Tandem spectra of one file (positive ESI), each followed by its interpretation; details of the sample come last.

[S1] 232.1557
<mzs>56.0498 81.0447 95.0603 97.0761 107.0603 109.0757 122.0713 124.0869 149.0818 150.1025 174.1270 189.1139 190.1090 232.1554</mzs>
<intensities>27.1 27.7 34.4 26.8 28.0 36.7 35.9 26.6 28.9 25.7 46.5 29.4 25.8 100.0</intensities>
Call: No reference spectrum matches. No confident formula. Losses from the precursor: C3H6 to 190.1090. By mass alone: 150.1025 C8H12N3+, 149.0818 C7H9N4+, 124.0869 C6H10N3+, 122.0713 C6H8N3+, 109.0757 C6H9N2+, 107.0603 C6H7N2+, 97.0761 C5H9N2+, 95.0603 C5H7N2+, 81.0447 C4H5N2+, 56.0498 C3H6N+. RT 314 s.

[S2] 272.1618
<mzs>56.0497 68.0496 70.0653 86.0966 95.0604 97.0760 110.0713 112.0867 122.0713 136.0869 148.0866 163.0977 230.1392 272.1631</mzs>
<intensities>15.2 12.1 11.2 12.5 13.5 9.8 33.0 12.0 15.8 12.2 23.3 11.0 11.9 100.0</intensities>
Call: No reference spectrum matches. Ranked ion formulas (unconfirmed): C13H18N7+ (score 0.34, explains 91%). By mass alone: 163.0977 C8H11N4+, 136.0869 C7H10N3+, 122.0713 C6H8N3+, 112.0867 C5H10N3+, 110.0713 C5H8N3+, 97.0760 C5H9N2+, 95.0604 C5H7N2+, 86.0966 C5H12N+, 70.0653 C4H8N+, 68.0496 C4H6N+, 56.0497 C3H6N+. Commonly read as 110.0713 (histidine immonium), 86.0966 (leucine or isoleucine immonium), 70.0653 (proline immonium), though other structures fit. RT 294 s.

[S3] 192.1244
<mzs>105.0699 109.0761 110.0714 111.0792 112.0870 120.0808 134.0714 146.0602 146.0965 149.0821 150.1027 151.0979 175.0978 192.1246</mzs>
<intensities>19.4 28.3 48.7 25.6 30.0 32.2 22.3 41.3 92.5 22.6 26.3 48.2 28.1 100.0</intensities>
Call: Ion formula probably C9H14N5+. RT 310 s.
Annotated peaks: 109.0761 = C6H9N2+ (C3H5N3 lost); 110.0714 = C5H8N3+ (C4H6N2 lost); 112.0870 = C5H10N3+ (C4H4N2 lost); 134.0714 = C7H8N3+ (C2H6N2 lost); 149.0821 = C7H9N4+ (C2H5N lost); 150.1027 = C8H12N3+ (CH2N2 lost); 151.0979 = C7H11N4+ (C2H3N lost); 175.0978 = C9H11N4+ (NH3 lost); 192.1246 = C9H14N5+ precursor

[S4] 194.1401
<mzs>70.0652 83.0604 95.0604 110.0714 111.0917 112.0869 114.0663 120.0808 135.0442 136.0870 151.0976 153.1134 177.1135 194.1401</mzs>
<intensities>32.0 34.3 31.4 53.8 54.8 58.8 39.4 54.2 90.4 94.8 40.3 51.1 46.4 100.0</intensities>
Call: Ion formula probably C9H16N5+. RT 309 s.
Annotated peaks: 70.0652 = C4H8N+ (C5H8N4 lost); 83.0604 = C4H7N2+ (C5H9N3 lost); 95.0604 = C5H7N2+ (C4H9N3 lost); 110.0714 = C5H8N3+ (C4H8N2 lost); 111.0917 = C6H11N2+ (C3H5N3 lost); 112.0869 = C5H10N3+ (C4H6N2 lost); 136.0870 = C7H10N3+ (C2H6N2 lost); 151.0976 = C7H11N4+ (C2H5N lost); 153.1134 = C7H13N4+ (C2H3N lost); 194.1401 = C9H16N5+ precursor

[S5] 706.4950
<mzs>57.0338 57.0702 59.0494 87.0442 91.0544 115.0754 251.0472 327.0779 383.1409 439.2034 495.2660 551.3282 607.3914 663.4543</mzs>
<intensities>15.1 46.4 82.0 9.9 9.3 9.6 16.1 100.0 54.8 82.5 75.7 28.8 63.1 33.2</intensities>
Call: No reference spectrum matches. No confident formula. By mass alone: 115.0754 C6H11O2+, 91.0544 C7H7+, 87.0442 C4H7O2+, 59.0494 C3H7O+, 57.0702 C4H9+, 57.0338 C3H5O+. RT 294 s.

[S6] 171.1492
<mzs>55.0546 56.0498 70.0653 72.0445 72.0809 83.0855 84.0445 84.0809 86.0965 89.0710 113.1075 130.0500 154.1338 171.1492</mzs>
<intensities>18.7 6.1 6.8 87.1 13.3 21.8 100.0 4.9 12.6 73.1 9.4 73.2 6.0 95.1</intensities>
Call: Ion formula probably C9H19N2O+. RT 296 s.
Annotated peaks: 55.0546 = C4H7+ (C5H12N2O lost); 56.0498 = C3H6N+ (C6H13NO lost); 70.0653 = C4H8N+ (C5H11NO lost); 72.0445 = C3H6NO+ (C6H13N lost); 72.0809 = C4H10N+ (C5H9NO lost); 83.0855 = C6H11+ (C3H8N2O lost); 84.0445 = C4H6NO+ (C5H13N lost); 84.0809 = C5H10N+ (C4H9NO lost); 86.0965 = C5H12N+ (C4H7NO lost); 89.0710 = C3H9N2O+ (C6H10 lost); 113.1075 = C6H13N2+ (C3H6O lost); 171.1492 = C9H19N2O+ precursor

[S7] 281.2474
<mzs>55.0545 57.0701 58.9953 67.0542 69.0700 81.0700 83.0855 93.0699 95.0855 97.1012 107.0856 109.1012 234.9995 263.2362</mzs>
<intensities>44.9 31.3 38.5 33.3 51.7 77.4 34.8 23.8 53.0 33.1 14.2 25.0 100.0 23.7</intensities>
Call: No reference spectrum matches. No confident formula. Losses from the precursor: H2O to 263.2362. By mass alone: 109.1012 C8H13+, 107.0856 C8H11+, 97.1012 C7H13+, 95.0855 C7H11+, 93.0699 C7H9+, 83.0855 C6H11+, 81.0700 C6H9+, 69.0700 C5H9+, 67.0542 C5H7+, 57.0701 C4H9+, 55.0545 C4H7+. RT 309 s.

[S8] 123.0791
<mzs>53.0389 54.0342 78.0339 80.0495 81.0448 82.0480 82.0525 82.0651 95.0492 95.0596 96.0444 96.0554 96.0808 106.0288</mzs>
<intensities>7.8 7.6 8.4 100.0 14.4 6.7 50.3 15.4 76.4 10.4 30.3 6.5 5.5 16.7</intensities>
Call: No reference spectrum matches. No confident formula. By mass alone: 95.0492 C6H7O+, 82.0651 C5H8N+, 81.0448 C4H5N2+, 80.0495 C5H6N+, 78.0339 C5H4N+, 54.0342 C3H4N+, 53.0389 C4H5+. RT 307 s.

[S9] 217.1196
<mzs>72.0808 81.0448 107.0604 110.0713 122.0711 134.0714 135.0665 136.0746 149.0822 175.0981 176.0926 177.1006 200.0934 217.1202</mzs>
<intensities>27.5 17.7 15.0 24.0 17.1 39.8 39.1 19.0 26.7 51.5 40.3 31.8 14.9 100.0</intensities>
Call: Ion formula probably C10H13N6+. RT 313 s.
Annotated peaks: 72.0808 = C4H10N+ (C6H3N5 lost); 81.0448 = C4H5N2+ (C6H8N4 lost); 107.0604 = C6H7N2+ (C4H6N4 lost); 110.0713 = C5H8N3+ (C5H5N3 lost); 122.0711 = C6H8N3+ (C4H5N3 lost); 134.0714 = C7H8N3+ (C3H5N3 lost); 135.0665 = C6H7N4+ (C4H6N2 lost); 136.0746 = C6H8N4+•; 149.0822 = C7H9N4+ (C3H4N2 lost); 175.0981 = C9H11N4+ (CH2N2 lost); 176.0926 = C8H10N5+ (C2H3N lost); 177.1006 = C8H11N5+•; 200.0934 = C10H10N5+ (NH3 lost); 217.1202 = C10H13N6+ precursor

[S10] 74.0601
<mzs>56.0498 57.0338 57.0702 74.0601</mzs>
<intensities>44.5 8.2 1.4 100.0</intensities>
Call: [M+H]+ of C3H7NO; best candidate, uncertain: Aminoacetone, CC(=O)CN. RT 300 s.
Annotated peaks: 56.0498 = C3H6N+ (H2O lost); 57.0338 = C3H5O+ (NH3 lost); 74.0601 = C3H8NO+ precursor
Structure candidates for C3H7NO [M+H]+, most likely first: Aminoacetone, CC(=O)CN (0.52); none of these (0.48)

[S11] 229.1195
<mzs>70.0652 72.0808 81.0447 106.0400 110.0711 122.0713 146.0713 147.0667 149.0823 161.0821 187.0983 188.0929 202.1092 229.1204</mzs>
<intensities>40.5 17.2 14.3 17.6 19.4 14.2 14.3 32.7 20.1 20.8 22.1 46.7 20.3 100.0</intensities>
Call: Ion formula probably C11H13N6+. RT 307 s.
Annotated peaks: 70.0652 = C4H8N+ (C7H5N5 lost); 81.0447 = C4H5N2+ (C7H8N4 lost); 106.0400 = C5H4N3+ (C6H9N3 lost); 110.0711 = C5H8N3+ (C6H5N3 lost); 122.0713 = C6H8N3+ (C5H5N3 lost); 146.0713 = C8H8N3+ (C3H5N3 lost); 147.0667 = C7H7N4+ (C4H6N2 lost); 149.0823 = C7H9N4+ (C4H4N2 lost); 161.0821 = C8H9N4+ (C3H4N2 lost); 187.0983 = C10H11N4+ (CH2N2 lost); 188.0929 = C9H10N5+ (C2H3N lost); 202.1092 = C10H12N5+ (HCN lost); 229.1204 = C11H13N6+ precursor

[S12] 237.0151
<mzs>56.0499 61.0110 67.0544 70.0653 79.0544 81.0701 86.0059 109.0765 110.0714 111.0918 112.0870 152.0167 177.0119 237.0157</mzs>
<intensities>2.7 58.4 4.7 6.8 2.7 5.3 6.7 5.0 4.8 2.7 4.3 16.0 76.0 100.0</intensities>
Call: [M+H]+ of C10H8N2OS2; best candidate, uncertain: 2-(4,5-dihydro-1,3-thiazol-2-yl)-1,3-benzothiazol-6-ol, Oc1ccc2nc(C3=NCCS3)sc2c1. Class: Benzothiazoles. RT 312 s.
Annotated peaks: 61.0110 = C2H5S+ (C8H4N2OS lost); 86.0059 = C3H4NS+ (C7H5NOS lost); 152.0167 = C7H6NOS+ (C3H3NS lost); 177.0119 = C8H5N2OS+ (C2H4S lost); 237.0157 = C10H9N2OS2+ precursor
Structure candidates for C10H8N2OS2 [M+H]+, most likely first: 2-(4,5-dihydro-1,3-thiazol-2-yl)-1,3-benzothiazol-6-ol, Oc1ccc2nc(C3=NCCS3)sc2c1 (0.51); none of these (0.49)

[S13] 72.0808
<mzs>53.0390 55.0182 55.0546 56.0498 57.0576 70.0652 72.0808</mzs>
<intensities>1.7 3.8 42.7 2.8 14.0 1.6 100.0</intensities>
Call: Ion formula C4H10N+; adduct and structure open. RT 315 s.
Annotated peaks: 55.0546 = C4H7+ (NH3 lost); 56.0498 = C3H6N+ (CH4 lost); 72.0808 = C4H10N+ precursor

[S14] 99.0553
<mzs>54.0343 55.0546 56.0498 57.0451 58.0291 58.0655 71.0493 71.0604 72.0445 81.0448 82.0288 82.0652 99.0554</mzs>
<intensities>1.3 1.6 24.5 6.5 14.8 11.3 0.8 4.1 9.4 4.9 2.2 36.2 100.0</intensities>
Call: Ion formula C4H7N2O+; adduct and structure open. RT 296 s.
Annotated peaks: 56.0498 = C3H6N+ (HNCO lost); 57.0451 = C2H5N2+ (C2H2O lost); 58.0291 = C2H4NO+ (C2H3N lost); 71.0604 = C3H7N2+ (CO lost); 72.0445 = C3H6NO+ (HCN lost); 81.0448 = C4H5N2+ (H2O lost); 82.0288 = C4H4NO+ (NH3 lost); 99.0554 = C4H7N2O+ precursor

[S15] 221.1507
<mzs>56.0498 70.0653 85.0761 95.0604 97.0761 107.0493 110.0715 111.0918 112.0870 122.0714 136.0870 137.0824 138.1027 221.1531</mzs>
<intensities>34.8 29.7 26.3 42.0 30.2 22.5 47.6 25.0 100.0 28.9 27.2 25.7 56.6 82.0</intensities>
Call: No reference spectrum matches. Ranked ion formulas (unconfirmed): C10H17N6+ (score 0.60, explains 96%). Under C10H17N6+: assigned ions: 138.1027 C7H12N3+, 137.0824 C6H9N4+, 136.0870 C7H10N3+, 122.0714 C6H8N3+, 112.0870 C5H10N3+, 111.0918 C6H11N2+, 110.0715 C5H8N3+, 97.0761 C5H9N2+, 95.0604 C5H7N2+, 85.0761 C4H9N2+, 70.0653 C4H8N+, 56.0498 C3H6N+. RT 303 s.

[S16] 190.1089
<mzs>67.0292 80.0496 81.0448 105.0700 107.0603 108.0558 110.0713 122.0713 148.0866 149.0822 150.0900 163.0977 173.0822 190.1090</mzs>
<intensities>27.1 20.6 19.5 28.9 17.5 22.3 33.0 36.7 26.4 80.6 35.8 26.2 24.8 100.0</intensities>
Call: Ion formula probably C9H12N5+. A better scan would help confirm this. RT 298 s.
Annotated peaks: 67.0292 = C3H3N2+ (C6H9N3 lost); 80.0496 = C5H6N+ (C4H6N4 lost); 81.0448 = C4H5N2+ (C5H7N3 lost); 107.0603 = C6H7N2+ (C3H5N3 lost); 108.0558 = C5H6N3+ (C4H6N2 lost); 110.0713 = C5H8N3+ (C4H4N2 lost); 122.0713 = C6H8N3+ (C3H4N2 lost); 148.0866 = C8H10N3+ (CH2N2 lost); 149.0822 = C7H9N4+ (C2H3N lost); 150.0900 = C7H10N4+•; 163.0977 = C8H11N4+ (HCN lost); 173.0822 = C9H9N4+ (NH3 lost); 190.1090 = C9H12N5+ precursor

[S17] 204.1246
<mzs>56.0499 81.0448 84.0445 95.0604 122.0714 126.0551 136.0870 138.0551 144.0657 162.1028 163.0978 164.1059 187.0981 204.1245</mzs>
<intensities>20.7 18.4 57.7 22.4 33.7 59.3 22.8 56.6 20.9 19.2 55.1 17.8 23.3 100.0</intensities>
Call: Ion formula probably C10H14N5+. A better scan would help confirm this. RT 299 s.
Annotated peaks: 56.0499 = C3H6N+ (C7H8N4 lost); 81.0448 = C4H5N2+ (C6H9N3 lost); 95.0604 = C5H7N2+ (C5H7N3 lost); 122.0714 = C6H8N3+ (C4H6N2 lost); 136.0870 = C7H10N3+ (C3H4N2 lost); 162.1028 = C9H12N3+ (CH2N2 lost); 163.0978 = C8H11N4+ (C2H3N lost); 164.1059 = C8H12N4+•; 187.0981 = C10H11N4+ (NH3 lost); 204.1245 = C10H14N5+ precursor

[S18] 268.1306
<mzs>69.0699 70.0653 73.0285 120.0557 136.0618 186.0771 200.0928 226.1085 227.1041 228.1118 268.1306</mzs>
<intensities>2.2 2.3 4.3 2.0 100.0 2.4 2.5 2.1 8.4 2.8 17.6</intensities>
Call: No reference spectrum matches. Ranked ion formulas (unconfirmed): C13H14N7+ (score 0.30, explains 91%). By mass alone: 136.0618 C5H6N5+. Commonly read as 136.0618 (protonated adenine), though other structures fit. RT 307 s.

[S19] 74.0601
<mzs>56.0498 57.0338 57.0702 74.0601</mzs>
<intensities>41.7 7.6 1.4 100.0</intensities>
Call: [M+H]+ of C3H7NO; best candidate, uncertain: Aminoacetone, CC(=O)CN. RT 313 s.
Annotated peaks: 56.0498 = C3H6N+ (H2O lost); 57.0338 = C3H5O+ (NH3 lost); 74.0601 = C3H8NO+ precursor
Structure candidates for C3H7NO [M+H]+, most likely first: Aminoacetone, CC(=O)CN (0.52); none of these (0.48)

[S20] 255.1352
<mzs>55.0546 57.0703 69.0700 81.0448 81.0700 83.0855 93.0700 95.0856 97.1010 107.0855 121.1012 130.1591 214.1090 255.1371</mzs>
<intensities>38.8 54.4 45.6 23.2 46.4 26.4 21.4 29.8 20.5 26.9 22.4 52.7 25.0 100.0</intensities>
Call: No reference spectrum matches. No confident formula. By mass alone: 121.1012 C9H13+, 107.0855 C8H11+, 97.1010 C7H13+, 95.0856 C7H11+, 93.0700 C7H9+, 83.0855 C6H11+, 81.0700 C6H9+, 81.0448 C4H5N2+, 69.0700 C5H9+, 57.0703 C4H9+, 55.0546 C4H7+. RT 310 s.

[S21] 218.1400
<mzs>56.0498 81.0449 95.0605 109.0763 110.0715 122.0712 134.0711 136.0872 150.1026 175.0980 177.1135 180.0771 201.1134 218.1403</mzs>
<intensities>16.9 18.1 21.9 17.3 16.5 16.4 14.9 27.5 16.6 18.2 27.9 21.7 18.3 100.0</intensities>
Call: Ion formula C11H16N5+; adduct and structure open. A better scan would help confirm this. RT 301 s.
Annotated peaks: 56.0498 = C3H6N+ (C8H10N4 lost); 81.0449 = C4H5N2+ (C7H11N3 lost); 95.0605 = C5H7N2+ (C6H9N3 lost); 109.0763 = C6H9N2+ (C5H7N3 lost); 110.0715 = C5H8N3+ (C6H8N2 lost); 122.0712 = C6H8N3+ (C5H8N2 lost); 134.0711 = C7H8N3+ (C4H8N2 lost); 136.0872 = C7H10N3+ (C4H6N2 lost); 150.1026 = C8H12N3+ (C3H4N2 lost); 175.0980 = C9H11N4+ (C2H5N lost); 201.1134 = C11H13N4+ (NH3 lost); 218.1403 = C11H16N5+ precursor

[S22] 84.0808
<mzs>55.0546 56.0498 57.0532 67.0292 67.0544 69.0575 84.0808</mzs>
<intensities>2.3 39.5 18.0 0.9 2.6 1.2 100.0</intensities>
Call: C5H10N+; most likely C5H9N as [M+H]+. No structure assigned. RT 303 s.
Annotated peaks: 55.0546 = C4H7+ (CH3N lost); 56.0498 = C3H6N+ (C2H4 lost); 67.0544 = C5H7+ (NH3 lost); 84.0808 = C5H10N+ precursor

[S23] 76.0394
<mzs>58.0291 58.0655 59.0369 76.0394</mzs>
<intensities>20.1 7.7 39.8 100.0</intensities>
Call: C2H6NO2+; most likely C2H5NO2 as [M+H]+. No structure assigned. RT 312 s.
Annotated peaks: 58.0291 = C2H4NO+ (H2O lost); 76.0394 = C2H6NO2+ precursor
Structure candidates for C2H5NO2 [M+H]+, most likely first: aci-nitroethane, CC=[N+]([O-])O (0.22); Acetohydroxamic acid, CC(=O)NO (0.11); N-hydroxy-N-methylformamide, CN(O)C=O (0.04); N-methoxymethanimine oxide, C=[N+]([O-])OC (0.03); none of these (0.60)

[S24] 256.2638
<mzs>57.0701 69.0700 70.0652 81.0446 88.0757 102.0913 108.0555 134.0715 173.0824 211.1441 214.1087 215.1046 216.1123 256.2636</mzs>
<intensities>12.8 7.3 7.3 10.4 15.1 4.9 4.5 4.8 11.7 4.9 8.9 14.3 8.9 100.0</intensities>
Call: C16H34NO+; most likely C16H33NO as [M+H]+. No structure assigned. RT 304 s.

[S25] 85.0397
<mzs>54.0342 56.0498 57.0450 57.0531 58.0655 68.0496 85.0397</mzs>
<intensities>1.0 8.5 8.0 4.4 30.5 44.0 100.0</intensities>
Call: C3H5N2O+; most likely C3H4N2O as [M+H]+. No structure assigned. RT 302 s.

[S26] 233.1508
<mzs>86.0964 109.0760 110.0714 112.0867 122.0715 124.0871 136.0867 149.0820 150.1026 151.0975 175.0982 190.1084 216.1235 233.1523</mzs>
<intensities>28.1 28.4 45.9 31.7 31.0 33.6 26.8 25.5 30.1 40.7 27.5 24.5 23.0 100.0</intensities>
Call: Ion formula C11H17N6+; adduct and structure open. A better scan would help confirm this. RT 295 s.
Annotated peaks: 86.0964 = C5H12N+ (C6H5N5 lost); 109.0760 = C6H9N2+ (C5H8N4 lost); 110.0714 = C5H8N3+ (C6H9N3 lost); 112.0867 = C5H10N3+ (C6H7N3 lost); 122.0715 = C6H8N3+ (C5H9N3 lost); 124.0871 = C6H10N3+ (C5H7N3 lost); 136.0867 = C7H10N3+ (C4H7N3 lost); 149.0820 = C7H9N4+ (C4H8N2 lost); 150.1026 = C8H12N3+ (C3H5N3 lost); 151.0975 = C7H11N4+ (C4H6N2 lost); 175.0982 = C9H11N4+ (C2H6N2 lost); 190.1084 = C9H12N5+ (C2H5N lost); 216.1235 = C11H14N5+ (NH3 lost); 233.1523 = C11H17N6+ precursor

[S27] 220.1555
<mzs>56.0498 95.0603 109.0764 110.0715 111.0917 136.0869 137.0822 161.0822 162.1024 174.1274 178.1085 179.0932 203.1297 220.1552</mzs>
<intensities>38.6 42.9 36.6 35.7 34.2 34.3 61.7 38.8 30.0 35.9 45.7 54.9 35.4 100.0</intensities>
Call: Ion formula probably C11H18N5+. RT 292 s.
Annotated peaks: 56.0498 = C3H6N+ (C8H12N4 lost); 95.0603 = C5H7N2+ (C6H11N3 lost); 109.0764 = C6H9N2+ (C5H9N3 lost); 110.0715 = C5H8N3+ (C6H10N2 lost); 111.0917 = C6H11N2+ (C5H7N3 lost); 136.0869 = C7H10N3+ (C4H8N2 lost); 137.0822 = C6H9N4+ (C5H9N lost); 161.0822 = C8H9N4+ (C3H9N lost); 162.1024 = C9H12N3+ (C2H6N2 lost); 178.1085 = C8H12N5+ (C3H6 lost); 203.1297 = C11H15N4+ (NH3 lost); 220.1552 = C11H18N5+ precursor

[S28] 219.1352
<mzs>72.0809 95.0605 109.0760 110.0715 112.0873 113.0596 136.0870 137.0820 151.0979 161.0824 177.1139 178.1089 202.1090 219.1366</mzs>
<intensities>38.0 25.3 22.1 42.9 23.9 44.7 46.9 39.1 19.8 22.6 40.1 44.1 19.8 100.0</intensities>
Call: Ion formula probably C10H15N6+. RT 288 s.
Annotated peaks: 72.0809 = C4H10N+ (C6H5N5 lost); 95.0605 = C5H7N2+ (C5H8N4 lost); 109.0760 = C6H9N2+ (C4H6N4 lost); 110.0715 = C5H8N3+ (C5H7N3 lost); 112.0873 = C5H10N3+ (C5H5N3 lost); 136.0870 = C7H10N3+ (C3H5N3 lost); 137.0820 = C6H9N4+ (C4H6N2 lost); 151.0979 = C7H11N4+ (C3H4N2 lost); 161.0824 = C8H9N4+ (C2H6N2 lost); 178.1089 = C8H12N5+ (C2H3N lost); 202.1090 = C10H12N5+ (NH3 lost); 219.1366 = C10H15N6+ precursor

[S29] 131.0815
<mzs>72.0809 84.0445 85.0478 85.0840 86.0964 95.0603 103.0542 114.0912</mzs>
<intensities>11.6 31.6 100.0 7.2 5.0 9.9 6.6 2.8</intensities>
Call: C5H11N2O2+; most likely C5H10N2O2 as [M+H]+. No structure assigned. Some main peaks are unassigned, so the spectrum may be mixed. RT 287 s.

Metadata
Organism: Mus musculus
MS platform: Q Exactive
Run details: material: small intestine contents; treatment: uninfected control; method: C8 reverse phase, positive mode, Q Exactive ddMS2; time: 89 days post infection
Study: Mice GIMap Small-Intestine Positive
